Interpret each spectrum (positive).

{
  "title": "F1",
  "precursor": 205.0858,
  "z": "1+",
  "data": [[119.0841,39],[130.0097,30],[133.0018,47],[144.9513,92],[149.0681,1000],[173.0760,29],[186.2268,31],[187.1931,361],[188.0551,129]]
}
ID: Tentative composition C12H13O3+. May be an in-source fragment. Much of the strong signal is not assigned to this ion. It comes off at 2.2 min.

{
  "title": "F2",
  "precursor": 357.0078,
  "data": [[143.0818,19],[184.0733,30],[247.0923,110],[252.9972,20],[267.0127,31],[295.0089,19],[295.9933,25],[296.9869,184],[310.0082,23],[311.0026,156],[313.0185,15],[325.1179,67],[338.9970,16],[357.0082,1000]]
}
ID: Neutral losses: CH2O2 to 311.0026, C2H4O2 to 296.9869. Low-mass fragments fit 143.0818 C6H11N2O2+. No confident formula. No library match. It comes off at 2.2 min.

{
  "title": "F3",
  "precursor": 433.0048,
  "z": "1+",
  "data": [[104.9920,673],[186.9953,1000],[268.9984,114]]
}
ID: Reads as salt cluster ion (C10H15O10Na6+). Confidence 0.87. It comes off at 2.5 min.

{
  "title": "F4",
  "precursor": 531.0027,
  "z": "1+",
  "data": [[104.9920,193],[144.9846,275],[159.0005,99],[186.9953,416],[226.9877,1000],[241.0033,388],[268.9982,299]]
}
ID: Reads as inorganic or metal-containing ion. A better scan would help confirm this. Confidence 0.71. It comes off at 2.6 min.

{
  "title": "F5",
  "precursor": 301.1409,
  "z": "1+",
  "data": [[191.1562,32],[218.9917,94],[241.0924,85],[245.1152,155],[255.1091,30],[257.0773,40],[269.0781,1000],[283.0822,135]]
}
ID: Tentative composition C16H22NaO4+. Another ion of the same compound would help confirm this. It comes off at 2.7 min.

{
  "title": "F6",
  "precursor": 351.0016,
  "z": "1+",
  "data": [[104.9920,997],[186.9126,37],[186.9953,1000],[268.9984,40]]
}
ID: Reads as salt cluster ion (C8H12O8Na5+). Confidence 0.97. It comes off at 2.7 min.

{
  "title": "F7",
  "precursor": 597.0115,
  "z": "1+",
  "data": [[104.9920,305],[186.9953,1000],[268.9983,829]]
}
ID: Reads as salt cluster ion (C14H21O14Na8+). Confidence 0.94. It comes off at 2.7 min.

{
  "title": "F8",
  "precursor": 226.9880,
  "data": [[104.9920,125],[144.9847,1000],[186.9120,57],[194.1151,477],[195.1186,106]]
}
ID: Reads as salt cluster ion (C4H7O5Na4+). A better scan would help confirm this. Confidence 0.95. It comes off at 2.7 min.

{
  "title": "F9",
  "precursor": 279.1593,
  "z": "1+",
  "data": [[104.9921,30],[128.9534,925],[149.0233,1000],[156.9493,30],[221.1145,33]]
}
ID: Tentative composition C16H23O4+. A better scan would help confirm this. Confidence 0.84. It comes off at 2.7 min.
Assigned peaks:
149.0233 C8H5O3+
Chance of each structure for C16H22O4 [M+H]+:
Dibutyl phthalate, CCCCOC(=O)c1ccccc1C(=O)OCCCC (20%)
Octyl hydrogen phthalate, CCCCCCCCOC(=O)c1ccccc1C(=O)O (3%)
Diisobutyl phthalate, CC(C)COC(=O)c1ccccc1C(=O)OCC(C)C (3%)
something else (74%)

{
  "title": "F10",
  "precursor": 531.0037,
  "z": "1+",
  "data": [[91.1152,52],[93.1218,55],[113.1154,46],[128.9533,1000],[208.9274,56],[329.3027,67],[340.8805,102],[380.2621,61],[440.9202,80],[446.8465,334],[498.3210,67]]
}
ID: Reads as inorganic or metal-containing ion. Confidence 0.65. It comes off at 2.8 min.

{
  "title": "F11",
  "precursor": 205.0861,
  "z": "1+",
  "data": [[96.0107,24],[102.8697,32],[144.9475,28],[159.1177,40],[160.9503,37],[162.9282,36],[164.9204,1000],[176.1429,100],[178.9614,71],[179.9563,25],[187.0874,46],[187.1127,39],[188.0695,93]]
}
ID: Tentative composition C12H13O3+. A better scan would help confirm this. It comes off at 2.9 min.

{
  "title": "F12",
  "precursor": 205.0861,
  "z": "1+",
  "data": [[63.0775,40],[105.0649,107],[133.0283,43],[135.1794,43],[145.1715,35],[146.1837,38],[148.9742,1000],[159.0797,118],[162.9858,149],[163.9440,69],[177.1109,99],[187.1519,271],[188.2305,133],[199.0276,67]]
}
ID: Tentative composition C12H13O3+. A better scan would help confirm this. Much of the strong signal is not assigned to this ion. It comes off at 2.9 min.

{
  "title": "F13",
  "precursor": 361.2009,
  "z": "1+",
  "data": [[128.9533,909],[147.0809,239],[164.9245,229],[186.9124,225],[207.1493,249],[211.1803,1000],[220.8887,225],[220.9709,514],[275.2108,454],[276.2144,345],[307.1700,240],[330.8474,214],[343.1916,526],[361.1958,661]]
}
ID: Neutral losses: H2O to 343.1916, 3 H2O to 307.1700. No confident formula. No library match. It comes off at 3.0 min.

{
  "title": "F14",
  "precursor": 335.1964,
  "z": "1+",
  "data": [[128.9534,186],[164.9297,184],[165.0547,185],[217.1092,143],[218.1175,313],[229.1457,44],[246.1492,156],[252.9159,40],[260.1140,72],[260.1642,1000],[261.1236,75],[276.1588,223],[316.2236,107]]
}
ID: Neutral losses: C2H5NO2 to 260.1642. Ranked ion formulas (unconfirmed): C18H27N2O4+ (score 0.26, explains 69%). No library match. It comes off at 3.2 min.

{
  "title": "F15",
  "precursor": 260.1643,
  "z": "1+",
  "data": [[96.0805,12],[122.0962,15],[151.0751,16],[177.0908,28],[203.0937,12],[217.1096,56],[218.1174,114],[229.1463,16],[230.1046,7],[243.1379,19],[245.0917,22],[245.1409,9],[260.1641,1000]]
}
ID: Tentative composition C16H22NO2+. Confidence 0.79. It comes off at 3.2 min.
Assigned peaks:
96.0805 C6H10N+
122.0962 C8H12N+
151.0751 C9H11O2+
177.0908 C11H13O2+ (loss of C5H9N)
203.0937 C12H13NO2+•
217.1096 C13H15NO2+•
218.1174 C13H16NO2+ (loss of C3H6)
229.1463 C15H19NO+•
243.1379 C16H19O2+ (loss of NH3)
260.1641 precursor

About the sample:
Sample origin: Homo sapiens
Method: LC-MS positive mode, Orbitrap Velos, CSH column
Material: plasma
Extract: modified Folch chloroform/methanol
Title: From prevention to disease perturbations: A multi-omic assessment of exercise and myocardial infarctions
